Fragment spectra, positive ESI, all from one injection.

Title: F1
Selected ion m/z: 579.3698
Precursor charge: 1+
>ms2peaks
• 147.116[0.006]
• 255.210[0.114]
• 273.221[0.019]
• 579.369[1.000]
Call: C27H56NaO11+; most likely C27H56O11 as [M+Na]+. No structure assigned. Likely class: Organooxygen compounds. Another ion of the same compound would help confirm this. Elutes at 6.7 min.
Annotated peaks: 147.116 = C11H15+; 255.210 = C19H27+; 273.221 = C19H29O+; 579.369 = C27H56NaO11+ precursor

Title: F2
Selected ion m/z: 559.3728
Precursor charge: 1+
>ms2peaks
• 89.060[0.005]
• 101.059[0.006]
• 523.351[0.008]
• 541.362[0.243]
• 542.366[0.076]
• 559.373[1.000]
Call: Tentative composition C32H51N2O6+. Elutes at 7.0 min.
Annotated peaks: 541.362 = C32H49N2O5+ (loss of H2O); 559.373 = C32H51N2O6+ precursor
Candidates for C32H50N2O6 [M+H]+, with the chance of each: 0.12 CC1CC(C)CC(C)C(O)C(C#N)=CC=CCC(C2CCCC2C(=O)N2CCOCC2)OC(=O)CC(O)C(C)C1; 0.04 CC1(C)CC(C(CC(=O)O)NC(=O)CON=C2C=C3CCC4C(CCC5(C)C4CCC5(C)O)C3(C)CC2)CCO1; 0.84 something else

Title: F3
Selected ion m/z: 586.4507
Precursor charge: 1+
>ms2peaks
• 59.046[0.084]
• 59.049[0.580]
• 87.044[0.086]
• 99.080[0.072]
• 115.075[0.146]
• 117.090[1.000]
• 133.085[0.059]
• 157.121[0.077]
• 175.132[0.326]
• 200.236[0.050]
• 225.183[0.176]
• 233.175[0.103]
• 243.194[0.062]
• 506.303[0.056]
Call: C29H64NO10+; most likely C29H60O10 as [M+NH4]+. No structure assigned. Elutes at 7.9 min.
Annotated peaks: 59.049 = C3H7O+; 87.044 = C4H7O2+; 99.080 = C6H11O+; 115.075 = C6H11O2+; 117.090 = C6H13O2+; 133.085 = C6H13O3+; 157.121 = C9H17O2+; 175.132 = C9H19O3+; 200.236 = C13H30N+; 225.183 = C14H25O2+; 233.175 = C12H25O4+; 243.194 = C14H27O3+
Candidates for C29H60O10 [M+NH4]+, with the chance of each: 0.07 CCOCC(C)OCC(C)OCC(C)OCC(C)OCC(C)OCC(C)OCC(C)OCC(C)OCC(C)O; 0.07 CCOC(C)COC(C)COC(C)COC(C)COC(C)COC(C)COC(C)COC(C)COC(C)CO; 0.86 something else

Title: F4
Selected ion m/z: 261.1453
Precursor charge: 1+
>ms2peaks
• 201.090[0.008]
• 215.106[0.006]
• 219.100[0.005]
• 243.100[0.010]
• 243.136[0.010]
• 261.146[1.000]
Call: The ion is C14H22NaO3+. Another ion of the same compound would help confirm this. Elutes at 6.6 min.

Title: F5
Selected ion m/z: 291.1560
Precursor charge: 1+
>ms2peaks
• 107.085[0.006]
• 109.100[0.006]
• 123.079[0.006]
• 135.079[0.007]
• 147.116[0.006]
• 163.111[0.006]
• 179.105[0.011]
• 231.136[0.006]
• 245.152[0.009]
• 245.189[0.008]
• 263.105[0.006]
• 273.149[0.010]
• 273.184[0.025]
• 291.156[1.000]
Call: Tentative composition C15H24NaO4+. Another ion of the same compound would help confirm this. Elutes at 7.5 min.

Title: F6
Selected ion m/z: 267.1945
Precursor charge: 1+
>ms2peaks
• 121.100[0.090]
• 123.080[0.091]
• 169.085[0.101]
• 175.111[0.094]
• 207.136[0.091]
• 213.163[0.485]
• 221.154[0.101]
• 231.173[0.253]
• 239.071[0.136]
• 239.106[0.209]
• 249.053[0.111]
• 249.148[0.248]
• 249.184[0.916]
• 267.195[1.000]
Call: C16H27O3+; most likely C16H26O3 as [M+H]+. No structure assigned. Elutes at 6.5 min.
Annotated peaks: 121.100 = C9H13+ (loss of C7H14O3); 123.080 = C8H11O+ (loss of C8H16O2); 169.085 = C9H13O3+ (loss of C7H14); 207.136 = C13H19O2+ (loss of C3H8O); 213.163 = C16H21+ (loss of 3 H2O); 221.154 = C14H21O2+ (loss of C2H6O); 231.173 = C16H23O+ (loss of 2 H2O); 249.184 = C16H25O2+ (loss of H2O); 267.195 = C16H27O3+ precursor

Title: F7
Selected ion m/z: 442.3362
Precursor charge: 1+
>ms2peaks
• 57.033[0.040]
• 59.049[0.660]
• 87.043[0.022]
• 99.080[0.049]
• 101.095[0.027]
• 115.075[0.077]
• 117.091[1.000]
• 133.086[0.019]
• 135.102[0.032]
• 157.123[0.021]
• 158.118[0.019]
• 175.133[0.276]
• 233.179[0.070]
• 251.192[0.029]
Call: Likely PPG (7), CC(O)COC(C)COC(C)COC(C)COC(C)COC(C)COC(C)CO (C21H44O8, [M+NH4]+). Likely class: Organooxygen compounds. Elutes at 6.4 min.
Annotated peaks: 57.033 = C3H5O+; 59.049 = C3H7O+; 99.080 = C6H11O+; 115.075 = C6H11O2+; 117.091 = C6H13O2+; 175.133 = C9H19O3+
Candidates for C21H44O8 [M+NH4]+, with the chance of each: 0.85 PPG (7), CC(O)COC(C)COC(C)COC(C)COC(C)COC(C)COC(C)CO; 0.03 CC(O)COCC(C)OCC(C)OCC(C)OCC(C)OCC(C)OCC(C)O; 0.12 something else

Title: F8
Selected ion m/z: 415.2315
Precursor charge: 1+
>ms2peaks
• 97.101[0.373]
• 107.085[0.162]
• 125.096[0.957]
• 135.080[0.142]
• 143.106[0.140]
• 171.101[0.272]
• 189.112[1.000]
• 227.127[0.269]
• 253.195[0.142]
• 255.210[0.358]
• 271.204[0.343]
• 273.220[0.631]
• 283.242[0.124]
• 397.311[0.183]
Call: Ranked ion formulas (unconfirmed): C21H35O8+, score 0.86. If C21H35O8+: assigned ions: 273.220 C19H29O+, 271.204 C19H27O+, 255.210 C19H27+, 253.195 C19H25+, 227.127 C12H19O4+, 189.112 C9H17O4+, 171.101 C9H15O3+, 143.106 C8H15O2+, 135.080 C9H11O+, 125.096 C8H13O+, 107.085 C8H11+, 97.101 C7H13+. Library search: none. Elutes at 6.8 min.

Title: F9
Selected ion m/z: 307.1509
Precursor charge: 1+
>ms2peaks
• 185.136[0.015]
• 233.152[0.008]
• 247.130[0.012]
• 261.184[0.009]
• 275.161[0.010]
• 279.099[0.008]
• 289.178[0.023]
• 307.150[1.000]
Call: Tentative composition C15H24NaO5+. Elutes at 6.8 min.

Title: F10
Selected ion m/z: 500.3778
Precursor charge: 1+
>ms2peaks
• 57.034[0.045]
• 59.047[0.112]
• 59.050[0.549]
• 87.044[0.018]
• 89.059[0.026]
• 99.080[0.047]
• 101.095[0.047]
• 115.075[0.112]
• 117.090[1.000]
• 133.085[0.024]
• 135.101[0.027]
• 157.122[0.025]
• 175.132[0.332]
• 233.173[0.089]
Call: Likely PPG (8), CC(O)COC(C)COC(C)COC(C)COC(C)COC(C)COC(C)COC(C)CO (C24H50O9, [M+NH4]+). Elutes at 7.1 min.
Annotated peaks: 57.034 = C3H5O+; 59.050 = C3H7O+; 99.080 = C6H11O+; 101.095 = C6H13O+; 115.075 = C6H11O2+; 117.090 = C6H13O2+; 175.132 = C9H19O3+; 233.173 = C12H25O4+
Candidates for C24H50O9 [M+NH4]+, with the chance of each: 0.85 PPG (8), CC(O)COC(C)COC(C)COC(C)COC(C)COC(C)COC(C)COC(C)CO; 0.15 something else

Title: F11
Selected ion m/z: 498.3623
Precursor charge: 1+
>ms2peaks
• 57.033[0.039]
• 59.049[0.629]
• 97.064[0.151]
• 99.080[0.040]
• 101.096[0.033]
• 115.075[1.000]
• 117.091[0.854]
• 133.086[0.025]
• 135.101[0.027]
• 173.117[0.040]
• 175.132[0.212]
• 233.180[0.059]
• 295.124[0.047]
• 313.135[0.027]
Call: C24H52NO9+; most likely C24H48O9 as [M+NH4]+. No structure assigned. Likely class: Organooxygen compounds. Elutes at 7.4 min.
Annotated peaks: 59.049 = C3H7O+; 97.064 = C6H9O+; 115.075 = C6H11O2+; 117.091 = C6H13O2+; 173.117 = C9H17O3+; 175.132 = C9H19O3+

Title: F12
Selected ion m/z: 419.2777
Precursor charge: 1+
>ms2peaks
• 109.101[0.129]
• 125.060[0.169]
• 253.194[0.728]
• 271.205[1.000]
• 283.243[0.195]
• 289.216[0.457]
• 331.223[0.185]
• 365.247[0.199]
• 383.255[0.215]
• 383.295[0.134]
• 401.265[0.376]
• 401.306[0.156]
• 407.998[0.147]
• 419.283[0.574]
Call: C25H39O5+; most likely C25H38O5 as [M+H]+. No structure assigned. Elutes at 7.9 min.
Annotated peaks: 109.101 = C8H13+; 125.060 = C7H9O2+; 253.194 = C19H25+ (loss of C6H14O5); 271.205 = C19H27O+ (loss of C6H12O4); 289.216 = C19H29O2+ (loss of C6H10O3); 365.247 = C25H33O2+ (loss of 3 H2O); 419.283 = C25H39O5+ precursor
Candidates for C25H38O5 [M+H]+, with the chance of each: 0.21 5-Alpha-Pregnane-3-Beta-Ol-Hemisuccinate, CC(=O)C1CCC2C3CCC4CC(OC(=O)CCC(=O)O)CCC4(C)C3CCC12C; 0.05 CC(OC(=O)CCC(=O)O)C1CCC2C3CCC4CC(=O)CCC4(C)C3CCC12C; 0.74 something else

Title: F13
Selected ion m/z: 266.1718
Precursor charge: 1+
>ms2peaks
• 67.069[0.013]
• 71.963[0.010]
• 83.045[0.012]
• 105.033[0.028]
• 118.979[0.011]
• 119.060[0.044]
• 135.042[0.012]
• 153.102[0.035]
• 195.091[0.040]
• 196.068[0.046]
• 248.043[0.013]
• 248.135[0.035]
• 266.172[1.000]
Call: Tentative composition C13H25NNaO3+. Another ion of the same compound would help confirm this. Elutes at 6.4 min.

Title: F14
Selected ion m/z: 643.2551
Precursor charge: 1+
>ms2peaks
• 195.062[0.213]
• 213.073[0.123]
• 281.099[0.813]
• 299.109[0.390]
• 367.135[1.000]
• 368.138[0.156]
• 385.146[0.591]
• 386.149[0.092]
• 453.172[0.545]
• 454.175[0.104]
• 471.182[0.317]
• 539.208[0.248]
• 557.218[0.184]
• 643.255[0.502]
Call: Likely CC(O)CC(=O)OC(C)CC(=O)OC(C)CC(=O)OC(C)CC(=O)OC(C)CC(=O)OC(C)CC(=O)OC(C)CC(=O)O (C28H44O15, [M+Na]+). Likely class: Carboxylic acids and derivatives. Elutes at 7.7 min.
Annotated peaks: 195.062 = C8H12NaO4+; 213.073 = C8H14NaO5+; 281.099 = C12H18NaO6+; 299.109 = C12H20NaO7+; 367.135 = C16H24NaO8+; 385.146 = C16H26NaO9+; 453.172 = C20H30NaO10+ (loss of C8H14O5); 471.182 = C20H32NaO11+ (loss of C8H12O4); 539.208 = C24H36NaO12+ (loss of C4H8O3); 557.218 = C24H38NaO13+ (loss of C4H6O2); 643.255 = C28H44NaO15+ precursor
Candidates for C28H44O15 [M+Na]+, with the chance of each: 0.80 CC(O)CC(=O)OC(C)CC(=O)OC(C)CC(=O)OC(C)CC(=O)OC(C)CC(=O)OC(C)CC(=O)OC(C)CC(=O)O; 0.20 something else

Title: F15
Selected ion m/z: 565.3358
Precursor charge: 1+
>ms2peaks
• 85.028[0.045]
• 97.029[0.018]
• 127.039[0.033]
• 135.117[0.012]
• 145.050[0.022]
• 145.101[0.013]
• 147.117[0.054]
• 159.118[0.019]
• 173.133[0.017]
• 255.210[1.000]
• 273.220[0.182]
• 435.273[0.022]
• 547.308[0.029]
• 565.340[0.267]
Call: Tentative composition C31H49O9+. Elutes at 6.5 min.
Annotated peaks: 85.028 = C4H5O2+; 147.117 = C11H15+; 255.210 = C19H27+; 273.220 = C19H29O+; 565.340 = C31H49O9+ precursor

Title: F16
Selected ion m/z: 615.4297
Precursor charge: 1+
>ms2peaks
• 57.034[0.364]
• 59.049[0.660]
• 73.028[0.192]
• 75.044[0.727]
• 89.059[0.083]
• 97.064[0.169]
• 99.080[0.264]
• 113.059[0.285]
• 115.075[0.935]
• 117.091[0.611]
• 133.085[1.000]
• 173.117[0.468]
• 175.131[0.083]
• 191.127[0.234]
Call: Tentatively CC(O)COC(C)COC(C)COC(COCC(C)OCC(C)OC(C)CO)COCC(C)OCC(C)OC(C)CO or a related isomer (C30H62O12, [M+H]+). Elutes at 7.1 min.
Annotated peaks: 57.034 = C3H5O+; 59.049 = C3H7O+; 73.028 = C3H5O2+; 75.044 = C3H7O2+; 89.059 = C4H9O2+; 97.064 = C6H9O+; 99.080 = C6H11O+; 113.059 = C6H9O2+; 115.075 = C6H11O2+; 117.091 = C6H13O2+; 133.085 = C6H13O3+; 173.117 = C9H17O3+; 175.131 = C9H19O3+; 191.127 = C9H19O4+
Candidates for C30H62O12 [M+H]+, with the chance of each: 0.07 CC(O)COC(C)COC(C)COCC(COCC(C)OCC(C)OCC(C)O)OCC(C)OCC(C)OCC(C)O; 0.05 CC(CO)OCC(C)OCC(C)OCC(C)OCC(C)OCC(C)OCC(C)OCC(C)OCC(C)OCC(O)CO (in silico); 0.04 COCCOCC(O)COC(C)COC(C)COC(C)COC(C)COC(C)COC(C)COC(C)COC(C)CO; 0.03 CC(O)COC(C)COC(C)COC(COCC(C)OCC(C)OC(C)CO)COCC(C)OCC(C)OC(C)CO; 0.81 something else

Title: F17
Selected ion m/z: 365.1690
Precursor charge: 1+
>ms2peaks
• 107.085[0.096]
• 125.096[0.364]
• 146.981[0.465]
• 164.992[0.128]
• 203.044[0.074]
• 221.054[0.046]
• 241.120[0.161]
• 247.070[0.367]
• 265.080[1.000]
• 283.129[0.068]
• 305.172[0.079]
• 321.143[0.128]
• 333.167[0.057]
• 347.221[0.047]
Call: Low-mass fragments fit 125.096 C8H13O+, 107.085 C8H11+. Formula: undetermined. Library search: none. Elutes at 7.3 min.

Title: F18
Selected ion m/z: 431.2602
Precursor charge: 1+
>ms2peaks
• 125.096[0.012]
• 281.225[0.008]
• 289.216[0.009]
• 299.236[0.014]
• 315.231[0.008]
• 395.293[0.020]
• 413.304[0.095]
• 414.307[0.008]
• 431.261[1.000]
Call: The ion is C20H40NaO8+. Another ion of the same compound would help confirm this. Elutes at 7.3 min.

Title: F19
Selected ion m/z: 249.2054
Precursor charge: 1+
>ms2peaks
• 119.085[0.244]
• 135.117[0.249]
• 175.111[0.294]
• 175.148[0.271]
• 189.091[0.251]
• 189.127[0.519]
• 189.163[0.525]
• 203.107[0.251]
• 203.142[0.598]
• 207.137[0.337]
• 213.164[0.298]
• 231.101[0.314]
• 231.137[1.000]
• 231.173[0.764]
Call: Tentative composition C13H29O4+. The call may need more than this one scan. Elutes at 7.3 min.

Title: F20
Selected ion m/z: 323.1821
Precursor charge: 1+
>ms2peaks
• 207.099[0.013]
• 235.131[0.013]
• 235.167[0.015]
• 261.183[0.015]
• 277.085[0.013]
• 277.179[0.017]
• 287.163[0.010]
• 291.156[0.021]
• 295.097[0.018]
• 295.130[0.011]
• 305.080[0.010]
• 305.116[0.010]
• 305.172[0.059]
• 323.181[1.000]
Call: Tentative composition C16H28NaO5+. Elutes at 6.9 min.

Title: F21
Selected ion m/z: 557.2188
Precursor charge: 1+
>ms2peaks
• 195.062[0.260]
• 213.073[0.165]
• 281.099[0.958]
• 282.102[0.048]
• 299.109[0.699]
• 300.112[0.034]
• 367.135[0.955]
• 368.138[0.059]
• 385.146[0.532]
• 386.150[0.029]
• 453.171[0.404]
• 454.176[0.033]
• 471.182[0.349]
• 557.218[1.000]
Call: Likely CC(O)CC(=O)OC(C)CC(=O)OC(C)CC(=O)OC(C)CC(=O)OC(C)CC(=O)OC(C)CC(=O)O (C24H38O13, [M+Na]+). Likely class: Carboxylic acids and derivatives. Elutes at 7.1 min.
Annotated peaks: 195.062 = C8H12NaO4+; 213.073 = C8H14NaO5+; 281.099 = C12H18NaO6+; 299.109 = C12H20NaO7+; 367.135 = C16H24NaO8+ (loss of C8H14O5); 385.146 = C16H26NaO9+ (loss of C8H12O4); 453.171 = C20H30NaO10+ (loss of C4H8O3); 471.182 = C20H32NaO11+ (loss of C4H6O2); 557.218 = C24H38NaO13+ precursor
Candidates for C24H38O13 [M+Na]+, with the chance of each: 0.79 CC(O)CC(=O)OC(C)CC(=O)OC(C)CC(=O)OC(C)CC(=O)OC(C)CC(=O)OC(C)CC(=O)O; 0.21 something else

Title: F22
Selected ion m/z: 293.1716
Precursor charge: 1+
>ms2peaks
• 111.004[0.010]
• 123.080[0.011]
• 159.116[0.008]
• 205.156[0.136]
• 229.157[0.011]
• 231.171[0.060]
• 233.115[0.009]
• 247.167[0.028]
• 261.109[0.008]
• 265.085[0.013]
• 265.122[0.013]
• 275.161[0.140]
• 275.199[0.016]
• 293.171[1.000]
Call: C15H26NaO4+; most likely C15H26O4 as [M+Na]+. No structure assigned. Elutes at 6.7 min.
Annotated peaks: 111.004 = C3H4NaO3+ (loss of C12H22O); 123.080 = C8H11O+ (loss of C7H15NaO3); 159.116 = C12H15+ (loss of C3H11NaO4); 205.156 = C12H22NaO+ (loss of C3H4O3); 231.171 = C14H24NaO+ (loss of CH2O3); 275.161 = C15H24NaO3+ (loss of H2O); 293.171 = C15H26NaO4+ precursor

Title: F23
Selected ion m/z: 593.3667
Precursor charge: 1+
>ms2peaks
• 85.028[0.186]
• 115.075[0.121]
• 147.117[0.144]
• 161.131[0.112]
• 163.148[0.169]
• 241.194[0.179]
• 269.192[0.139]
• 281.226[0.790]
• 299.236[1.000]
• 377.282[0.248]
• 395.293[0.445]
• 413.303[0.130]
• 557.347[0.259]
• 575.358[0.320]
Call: C33H53O9+; most likely C33H52O9 as [M+H]+. No structure assigned. Elutes at 7.4 min.
Annotated peaks: 85.028 = C4H5O2+; 115.075 = C6H11O2+; 147.117 = C11H15+; 161.131 = C12H17+; 163.148 = C12H19+; 241.194 = C18H25+; 281.226 = C21H29+; 299.236 = C21H31O+; 395.293 = C27H39O2+ (loss of C6H14O7); 413.303 = C27H41O3+ (loss of C6H12O6)

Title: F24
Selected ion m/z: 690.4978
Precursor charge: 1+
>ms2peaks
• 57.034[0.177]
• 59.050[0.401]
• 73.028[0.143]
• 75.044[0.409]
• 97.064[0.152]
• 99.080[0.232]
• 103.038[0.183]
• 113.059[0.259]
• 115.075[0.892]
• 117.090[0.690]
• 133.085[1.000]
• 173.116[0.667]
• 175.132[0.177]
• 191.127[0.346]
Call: C33H72NO13+; most likely C33H68O13 as [M+NH4]+. No structure assigned. Elutes at 7.6 min.
Annotated peaks: 57.034 = C3H5O+; 59.050 = C3H7O+; 73.028 = C3H5O2+; 75.044 = C3H7O2+; 97.064 = C6H9O+; 99.080 = C6H11O+; 103.038 = C4H7O3+; 113.059 = C6H9O2+; 115.075 = C6H11O2+; 117.090 = C6H13O2+; 133.085 = C6H13O3+; 173.116 = C9H17O3+; 175.132 = C9H19O3+; 191.127 = C9H19O4+

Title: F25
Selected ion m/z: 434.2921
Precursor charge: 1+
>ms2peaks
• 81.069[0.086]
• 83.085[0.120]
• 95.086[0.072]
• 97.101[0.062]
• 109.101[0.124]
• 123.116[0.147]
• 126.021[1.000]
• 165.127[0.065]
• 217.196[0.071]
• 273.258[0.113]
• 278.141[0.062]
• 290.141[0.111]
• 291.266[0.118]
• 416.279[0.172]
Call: A weak lead: FA 20:1;O amide of taurine, C22H43NO5S, [M+H]+. Elutes at 7.2 min.
Annotated peaks: 81.069 = C6H9+; 83.085 = C6H11+; 95.086 = C7H11+; 97.101 = C7H13+; 109.101 = C8H13+; 123.116 = C9H15+; 126.021 = C2H8NO3S+; 165.127 = C11H17O+; 278.141 = C12H24NO4S+ (loss of C10H20O); 290.141 = C13H24NO4S+ (loss of C9H20O)

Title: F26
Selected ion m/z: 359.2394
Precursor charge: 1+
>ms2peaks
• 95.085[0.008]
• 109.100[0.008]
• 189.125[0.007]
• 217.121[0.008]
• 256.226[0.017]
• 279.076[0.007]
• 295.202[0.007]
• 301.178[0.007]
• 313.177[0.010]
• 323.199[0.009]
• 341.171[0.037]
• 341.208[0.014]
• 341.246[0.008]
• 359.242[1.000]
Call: Low-mass fragments fit 109.100 C8H13+, 95.085 C7H11+. Formula: undetermined. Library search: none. Elutes at 7.4 min.

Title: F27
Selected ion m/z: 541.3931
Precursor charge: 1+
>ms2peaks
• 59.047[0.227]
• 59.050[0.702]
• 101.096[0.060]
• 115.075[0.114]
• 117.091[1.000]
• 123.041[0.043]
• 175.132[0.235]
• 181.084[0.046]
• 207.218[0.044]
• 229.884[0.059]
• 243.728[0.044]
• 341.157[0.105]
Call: Likely PPG (9), CC(O)COC(C)COC(C)COC(C)COC(C)COC(C)COC(C)COC(C)COC(C)CO (C27H56O10, [M+H]+). This scan alone may not settle the call. Elutes at 7.7 min.
Annotated peaks: 59.050 = C3H7O+; 101.096 = C6H13O+; 115.075 = C6H11O2+; 117.091 = C6H13O2+; 175.132 = C9H19O3+
Candidates for C27H56O10 [M+H]+, with the chance of each: 0.86 PPG (9), CC(O)COC(C)COC(C)COC(C)COC(C)COC(C)COC(C)COC(C)COC(C)CO; 0.14 something else

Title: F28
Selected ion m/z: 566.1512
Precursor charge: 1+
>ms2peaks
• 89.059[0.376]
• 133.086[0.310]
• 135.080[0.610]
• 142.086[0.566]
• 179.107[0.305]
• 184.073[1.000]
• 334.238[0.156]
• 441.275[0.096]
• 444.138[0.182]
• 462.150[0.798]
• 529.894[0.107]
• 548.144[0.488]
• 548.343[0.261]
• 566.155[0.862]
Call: Low-mass fragments fit 142.086 C7H12NO2+, 135.080 C9H11O+, 133.086 C6H13O3+, 89.059 C4H9O2+. Possible markers: 133.086 (polyethylene glycol unit), 89.059 (polyethylene glycol unit). Formula: undetermined. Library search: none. Elutes at 6.9 min.

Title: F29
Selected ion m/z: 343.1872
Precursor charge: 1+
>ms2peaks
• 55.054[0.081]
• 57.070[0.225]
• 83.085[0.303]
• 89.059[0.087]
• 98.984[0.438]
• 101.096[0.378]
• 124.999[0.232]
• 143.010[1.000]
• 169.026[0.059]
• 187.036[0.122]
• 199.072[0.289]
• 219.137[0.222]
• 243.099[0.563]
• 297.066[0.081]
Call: Tentatively bis(2-butoxyethyl) 2-hydroxyethyl phosphate, CCCCOCCOP(=O)(OCCO)OCCOCCCC or a related isomer (C14H31O7P, [M+H]+). Likely class: Organic phosphoric acids and derivatives. Elutes at 7.3 min.
Annotated peaks: 55.054 = C4H7+; 57.070 = C4H9+; 83.085 = C6H11+; 89.059 = C4H9O2+; 98.984 = H4O4P+; 101.096 = C6H13O+; 124.999 = C2H6O4P+; 143.010 = C2H8O5P+; 169.026 = C4H10O5P+ (loss of C10H22O2); 187.036 = C4H12O6P+ (loss of C10H20O); 199.072 = C6H16O5P+ (loss of C8H16O2); 243.099 = C8H20O6P+ (loss of C6H12O)
Candidates for C14H31O7P [M+H]+, with the chance of each: 0.39 bis(2-butoxyethyl) 2-hydroxyethyl phosphate, CCCCOCCOP(=O)(OCCO)OCCOCCCC; 0.04 CCCCOCCOCCOP(=O)(O)OCCOCCCC (in silico); 0.57 something else

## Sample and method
Source given for the study: environmental samples
Acquired on: LTQ Orbitrap Elite
Sample: material: sea spray aerosol on filter
Study: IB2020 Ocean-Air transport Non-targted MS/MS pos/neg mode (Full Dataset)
